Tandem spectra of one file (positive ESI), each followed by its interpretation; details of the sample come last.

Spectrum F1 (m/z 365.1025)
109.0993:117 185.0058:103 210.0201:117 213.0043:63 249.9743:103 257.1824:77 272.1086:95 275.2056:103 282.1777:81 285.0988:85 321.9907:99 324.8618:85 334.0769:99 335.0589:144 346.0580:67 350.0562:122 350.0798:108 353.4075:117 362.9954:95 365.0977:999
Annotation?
Ion formula probably C19H18NaO6+. This scan alone may not settle the call. Retention 5.2 min.

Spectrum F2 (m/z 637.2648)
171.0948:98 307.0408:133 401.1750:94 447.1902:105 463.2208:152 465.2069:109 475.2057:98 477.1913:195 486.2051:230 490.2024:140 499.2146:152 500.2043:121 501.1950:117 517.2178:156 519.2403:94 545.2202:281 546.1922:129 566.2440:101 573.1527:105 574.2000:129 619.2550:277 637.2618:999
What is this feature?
Mass differences fit H2O to 619.2550. Ranked ion formulas (unconfirmed): C36H37N4O7+ (92% of fragment height). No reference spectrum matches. Retention 9.1 min.

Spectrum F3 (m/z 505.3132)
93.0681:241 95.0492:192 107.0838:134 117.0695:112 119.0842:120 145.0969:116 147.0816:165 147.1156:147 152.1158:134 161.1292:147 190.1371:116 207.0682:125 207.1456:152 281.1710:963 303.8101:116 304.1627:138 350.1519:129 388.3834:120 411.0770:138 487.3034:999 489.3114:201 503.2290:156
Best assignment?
Mass differences fit H2O to 487.3034. No formula scored well. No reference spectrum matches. Retention 8.0 min.

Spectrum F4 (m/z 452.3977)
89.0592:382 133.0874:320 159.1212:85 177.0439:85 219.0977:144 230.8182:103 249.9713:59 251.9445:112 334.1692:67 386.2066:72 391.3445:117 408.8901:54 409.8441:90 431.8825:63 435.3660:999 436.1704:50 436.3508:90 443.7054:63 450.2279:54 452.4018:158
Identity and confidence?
Ion formula probably C24H54NO6+. This scan alone may not settle the call. Confidence 0.72. Retention 9.7 min.
Peak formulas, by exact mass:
- 435.3660 C24H51O6+

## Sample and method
Species: Citrus sinensis
Mass spectrometer: maXis 4G
Preparation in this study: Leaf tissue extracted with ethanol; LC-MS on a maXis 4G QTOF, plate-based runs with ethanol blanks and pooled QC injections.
Strain: Valencia orange
Extract: ethanol
Material: leaf
Project: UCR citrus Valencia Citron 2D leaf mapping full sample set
